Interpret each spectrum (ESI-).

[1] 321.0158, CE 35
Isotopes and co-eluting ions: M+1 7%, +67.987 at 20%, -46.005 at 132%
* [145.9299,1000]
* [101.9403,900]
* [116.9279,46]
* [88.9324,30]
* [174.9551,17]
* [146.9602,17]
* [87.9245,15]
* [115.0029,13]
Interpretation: Likely inorganic or metal-containing ion. Confidence 0.80. It comes off at 2.3 min.

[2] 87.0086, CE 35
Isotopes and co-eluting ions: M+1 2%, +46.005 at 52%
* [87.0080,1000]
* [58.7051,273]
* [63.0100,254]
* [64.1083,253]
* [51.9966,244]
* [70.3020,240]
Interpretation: Tentative composition C3H3O3-. This scan alone may not settle the call. It comes off at 2.4 min.

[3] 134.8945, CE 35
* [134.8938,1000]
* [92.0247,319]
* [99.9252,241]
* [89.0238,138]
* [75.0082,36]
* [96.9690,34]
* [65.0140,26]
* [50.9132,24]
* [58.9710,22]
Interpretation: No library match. No confident formula. It comes off at 2.4 min.

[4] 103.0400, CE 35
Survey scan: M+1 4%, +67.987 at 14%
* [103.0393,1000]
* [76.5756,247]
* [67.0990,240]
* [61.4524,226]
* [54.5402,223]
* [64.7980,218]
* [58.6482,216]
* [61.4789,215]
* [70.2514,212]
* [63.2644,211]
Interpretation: Tentative composition C4H7O3-. This scan alone may not settle the call. Much of the strong signal is not assigned to this ion. It comes off at 2.4 min.

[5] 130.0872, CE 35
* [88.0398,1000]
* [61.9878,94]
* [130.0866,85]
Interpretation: C6H12NO2-; most likely C6H13NO2 as [M-H]-. No structure assigned. This scan alone may not settle the call. Confidence 0.83. The spectrum may be mixed. It comes off at 2.4 min.
Peaks:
  88.0398: C3H6NO2- (loss of C3H6)
  130.0866: C6H12NO2- (precursor)

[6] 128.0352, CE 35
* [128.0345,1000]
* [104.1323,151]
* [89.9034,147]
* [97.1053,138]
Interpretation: Tentative composition C5H6NO3-. It comes off at 2.4 min.

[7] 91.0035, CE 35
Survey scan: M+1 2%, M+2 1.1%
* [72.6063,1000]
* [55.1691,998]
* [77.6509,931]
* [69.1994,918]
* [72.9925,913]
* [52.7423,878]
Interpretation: Tentative composition C2H3O4-. This scan alone may not settle the call. Much of the strong signal is not assigned to this ion. It comes off at 2.4 min.

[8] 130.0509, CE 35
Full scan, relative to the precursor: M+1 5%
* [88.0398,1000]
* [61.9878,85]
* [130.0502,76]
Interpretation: [M-H]- of C5H9NO3, probably N-acetylalanine, CC(=O)NC(C)C(=O)O. Class: Carboxylic acids and derivatives. Confidence 0.78. It comes off at 2.4 min.
Ranked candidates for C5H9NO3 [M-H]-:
  N-acetylalanine, CC(=O)NC(C)C(=O)O: 0.78
  not listed: 0.22
Peaks:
  88.0398: C3H6NO2- (loss of C2H2O)
  130.0502: C5H8NO3- (precursor)

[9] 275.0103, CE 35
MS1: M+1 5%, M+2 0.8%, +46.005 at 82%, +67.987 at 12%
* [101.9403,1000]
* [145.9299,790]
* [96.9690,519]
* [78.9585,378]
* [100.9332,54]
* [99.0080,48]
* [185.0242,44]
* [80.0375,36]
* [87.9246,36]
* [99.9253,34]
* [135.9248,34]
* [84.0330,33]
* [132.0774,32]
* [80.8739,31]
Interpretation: Likely inorganic or metal-containing ion. Confidence 0.80. It comes off at 2.4 min.

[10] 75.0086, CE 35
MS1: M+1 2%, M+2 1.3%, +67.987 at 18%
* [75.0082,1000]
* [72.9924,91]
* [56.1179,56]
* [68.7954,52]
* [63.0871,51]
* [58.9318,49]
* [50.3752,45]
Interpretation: Tentative composition C2H3O3-. It comes off at 2.4 min.

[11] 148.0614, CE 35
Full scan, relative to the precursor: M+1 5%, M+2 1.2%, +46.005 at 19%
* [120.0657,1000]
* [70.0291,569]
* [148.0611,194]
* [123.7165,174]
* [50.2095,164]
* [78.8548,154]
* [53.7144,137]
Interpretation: Tentative composition C5H10NO4-. Confidence 0.57. It comes off at 2.4 min.
Ranked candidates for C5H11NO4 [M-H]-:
  N-[1,3-dihydroxy-2-(hydroxymethyl)propan-2-yl]formamide, O=CNC(CO)(CO)CO: 0.14
  N-(2,3,4-trihydroxybutyl)formamide, O=CNCC(O)C(O)CO: 0.04
  not listed: 0.82
Peaks:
  70.0291: C3H4NO- (loss of C2H6O3)
  120.0657: C4H10NO3- (loss of CO)
  148.0611: C5H10NO4- (precursor)

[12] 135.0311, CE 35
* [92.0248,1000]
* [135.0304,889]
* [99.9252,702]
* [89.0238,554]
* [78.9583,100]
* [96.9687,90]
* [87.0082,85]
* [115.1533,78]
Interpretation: Composition C5H3N4O-; not identified further. This scan alone may not settle the call. The spectrum may be mixed. It comes off at 2.4 min.

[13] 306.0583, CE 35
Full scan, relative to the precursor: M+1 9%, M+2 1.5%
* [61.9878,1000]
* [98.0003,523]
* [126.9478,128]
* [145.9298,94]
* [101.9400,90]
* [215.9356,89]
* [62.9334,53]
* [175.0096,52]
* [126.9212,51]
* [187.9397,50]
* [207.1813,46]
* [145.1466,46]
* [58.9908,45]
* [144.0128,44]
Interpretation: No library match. Ranked ion formulas (unconfirmed): C9H12N3O9- 0.40. It comes off at 2.4 min.

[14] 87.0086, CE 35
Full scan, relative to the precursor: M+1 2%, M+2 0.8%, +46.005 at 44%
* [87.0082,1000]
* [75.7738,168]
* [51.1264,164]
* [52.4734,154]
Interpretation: Tentative composition C3H3O3-. This scan alone may not settle the call. It comes off at 2.4 min.

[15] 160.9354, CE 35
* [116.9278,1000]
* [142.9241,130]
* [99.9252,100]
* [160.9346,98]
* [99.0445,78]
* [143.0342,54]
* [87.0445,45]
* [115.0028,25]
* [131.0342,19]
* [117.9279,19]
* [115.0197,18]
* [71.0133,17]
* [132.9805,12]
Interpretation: Likely inorganic or metal-containing ion. Confidence 0.80. It comes off at 2.4 min.

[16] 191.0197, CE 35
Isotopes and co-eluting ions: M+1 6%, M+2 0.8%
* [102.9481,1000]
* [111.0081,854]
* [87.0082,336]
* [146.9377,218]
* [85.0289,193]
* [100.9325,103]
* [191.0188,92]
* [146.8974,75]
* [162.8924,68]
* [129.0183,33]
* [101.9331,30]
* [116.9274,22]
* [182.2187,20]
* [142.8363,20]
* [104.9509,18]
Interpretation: C6H8O7, seen as [M-H]-; assigned to Citric acid, O=C(O)CC(O)(CC(=O)O)C(=O)O. Confidence 0.93. It comes off at 2.4 min.
Ranked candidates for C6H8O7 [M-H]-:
  Citric acid, O=C(O)CC(O)(CC(=O)O)C(=O)O: 0.93
  not listed: 0.07
Peaks:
  85.0289: C4H5O2-
  87.0082: C3H3O3-
  111.0081: C5H3O3- (loss of CH4O4)
  191.0188: C6H7O7- (precursor)

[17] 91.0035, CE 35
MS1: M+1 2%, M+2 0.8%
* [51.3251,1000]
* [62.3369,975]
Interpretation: Tentative composition C2H3O4-. This scan alone may not settle the call. Much of the strong signal is not assigned to this ion. It comes off at 2.5 min.

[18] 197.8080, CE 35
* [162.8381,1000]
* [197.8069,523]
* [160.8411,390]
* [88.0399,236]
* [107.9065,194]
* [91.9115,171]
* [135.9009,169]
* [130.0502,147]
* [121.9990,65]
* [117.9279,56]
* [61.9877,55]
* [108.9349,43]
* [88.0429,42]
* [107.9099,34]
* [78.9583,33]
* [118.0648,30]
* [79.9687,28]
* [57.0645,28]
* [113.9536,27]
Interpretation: Likely inorganic or metal-containing ion. This scan alone may not settle the call. Confidence 0.78. It comes off at 2.5 min.

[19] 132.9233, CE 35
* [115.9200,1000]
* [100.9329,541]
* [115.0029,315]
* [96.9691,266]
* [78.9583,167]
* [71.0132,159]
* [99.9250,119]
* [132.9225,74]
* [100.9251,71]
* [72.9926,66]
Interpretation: Likely inorganic or metal-containing ion. Confidence 0.80. The spectrum may be mixed. It comes off at 2.5 min.

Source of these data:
Organism: Homo sapiens
MS platform: Thermo Fusion Tribrid Orbitrap
Sample: clinical group: ulcerative colitis; material: colon biopsy; treatment: before FMT-AID; factor: Pre-FMT; chromatography: Reversed phase; ACQUITY UPLC CSH C18 (100 x 1 mm, 1.7 um); sample source: Biopsy
Project: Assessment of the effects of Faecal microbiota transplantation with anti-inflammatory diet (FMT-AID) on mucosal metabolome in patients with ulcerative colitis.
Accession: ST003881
